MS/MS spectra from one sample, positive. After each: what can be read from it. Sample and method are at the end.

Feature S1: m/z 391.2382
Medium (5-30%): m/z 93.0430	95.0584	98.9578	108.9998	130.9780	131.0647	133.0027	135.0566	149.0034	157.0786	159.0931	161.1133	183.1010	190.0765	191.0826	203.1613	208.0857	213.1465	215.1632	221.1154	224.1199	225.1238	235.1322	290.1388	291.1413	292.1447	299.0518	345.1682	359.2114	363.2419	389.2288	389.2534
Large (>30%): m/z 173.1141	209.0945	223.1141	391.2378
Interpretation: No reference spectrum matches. Formula: undetermined. Neutral losses: CO to 363.2419, CH4O to 359.2114. RT = 328 s

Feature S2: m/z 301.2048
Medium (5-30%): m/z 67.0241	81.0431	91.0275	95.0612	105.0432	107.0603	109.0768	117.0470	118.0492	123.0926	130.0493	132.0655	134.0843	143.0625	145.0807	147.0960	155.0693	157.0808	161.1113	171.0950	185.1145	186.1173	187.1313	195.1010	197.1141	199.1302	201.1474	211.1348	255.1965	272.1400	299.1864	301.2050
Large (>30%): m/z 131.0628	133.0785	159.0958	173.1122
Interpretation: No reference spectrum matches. Formula: undetermined. Low-mass fragments fit 123.0926 C7H11N2+, 109.0768 C6H9N2+, 95.0612 C5H7N2+. RT = 329 s

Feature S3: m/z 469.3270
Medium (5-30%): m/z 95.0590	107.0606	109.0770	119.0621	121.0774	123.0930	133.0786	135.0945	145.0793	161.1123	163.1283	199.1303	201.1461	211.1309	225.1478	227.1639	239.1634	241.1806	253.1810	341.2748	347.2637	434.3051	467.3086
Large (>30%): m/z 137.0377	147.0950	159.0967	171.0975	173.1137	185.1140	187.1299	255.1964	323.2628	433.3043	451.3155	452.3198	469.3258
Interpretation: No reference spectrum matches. Formula: undetermined. Neutral losses: H2O to 451.3155, 2 H2O to 433.3043. Low-mass fragments fit 107.0606 C6H7N2+. RT = 329 s

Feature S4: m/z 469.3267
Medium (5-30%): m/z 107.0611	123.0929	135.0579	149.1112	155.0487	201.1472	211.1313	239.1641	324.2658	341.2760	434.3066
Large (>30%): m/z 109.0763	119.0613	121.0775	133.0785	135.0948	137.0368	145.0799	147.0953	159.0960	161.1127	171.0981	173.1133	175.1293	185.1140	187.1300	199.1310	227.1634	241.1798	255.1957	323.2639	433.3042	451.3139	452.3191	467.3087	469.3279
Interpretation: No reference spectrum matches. Formula: undetermined. Neutral losses: H2O to 451.3139, 2 H2O to 433.3042. Low-mass fragments fit 109.0763 C6H9N2+. RT = 330 s

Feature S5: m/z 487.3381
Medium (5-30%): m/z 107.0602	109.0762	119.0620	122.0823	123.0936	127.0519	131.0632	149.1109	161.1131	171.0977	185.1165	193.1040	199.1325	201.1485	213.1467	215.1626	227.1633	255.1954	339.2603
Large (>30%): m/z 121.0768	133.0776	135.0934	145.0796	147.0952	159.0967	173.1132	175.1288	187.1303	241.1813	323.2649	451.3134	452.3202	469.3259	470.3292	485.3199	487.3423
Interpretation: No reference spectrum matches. Formula: undetermined. Neutral losses: H2O to 469.3259. Low-mass fragments fit 109.0762 C6H9N2+, 107.0602 C6H7N2+. RT = 331 s

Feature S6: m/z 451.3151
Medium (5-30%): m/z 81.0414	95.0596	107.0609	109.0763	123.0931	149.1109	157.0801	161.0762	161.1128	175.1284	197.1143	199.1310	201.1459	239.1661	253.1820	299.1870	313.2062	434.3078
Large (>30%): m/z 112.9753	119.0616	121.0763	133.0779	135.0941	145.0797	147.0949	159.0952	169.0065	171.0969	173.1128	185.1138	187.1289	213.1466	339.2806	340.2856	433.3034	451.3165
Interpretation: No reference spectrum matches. Formula: undetermined. Neutral losses: H2O to 433.3034. Low-mass fragments fit 121.0763 C7H9N2+, 109.0763 C6H9N2+, 95.0596 C5H7N2+. RT = 331 s

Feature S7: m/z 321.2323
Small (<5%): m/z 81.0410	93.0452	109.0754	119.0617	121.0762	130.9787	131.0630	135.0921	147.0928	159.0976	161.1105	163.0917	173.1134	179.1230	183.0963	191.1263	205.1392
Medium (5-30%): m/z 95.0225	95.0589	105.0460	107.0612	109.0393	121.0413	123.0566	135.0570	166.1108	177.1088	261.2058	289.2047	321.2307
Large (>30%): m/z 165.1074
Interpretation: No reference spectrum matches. Formula: undetermined. Neutral losses: CH4O to 289.2047. Low-mass fragments fit 109.0393 C5H5N2O+. RT = 332 s

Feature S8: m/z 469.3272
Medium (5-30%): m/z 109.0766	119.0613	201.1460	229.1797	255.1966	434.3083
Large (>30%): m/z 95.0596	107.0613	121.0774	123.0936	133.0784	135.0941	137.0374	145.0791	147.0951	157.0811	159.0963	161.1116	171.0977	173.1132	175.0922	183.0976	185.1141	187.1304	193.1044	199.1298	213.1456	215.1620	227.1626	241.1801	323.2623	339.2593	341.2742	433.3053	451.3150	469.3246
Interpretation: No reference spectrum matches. Formula: undetermined. Neutral losses: H2O to 451.3150, 2 H2O to 433.3053. Low-mass fragments fit 109.0766 C6H9N2+, 95.0596 C5H7N2+. RT = 332 s

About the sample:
Organism listed for the study: Several mushrooms species
MS platform: impact HD
Material: mushroom fruiting body tissue
Extract: methanol
Setting: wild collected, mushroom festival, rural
Title: Mount Pisgah Mushrooms 2019 Samples
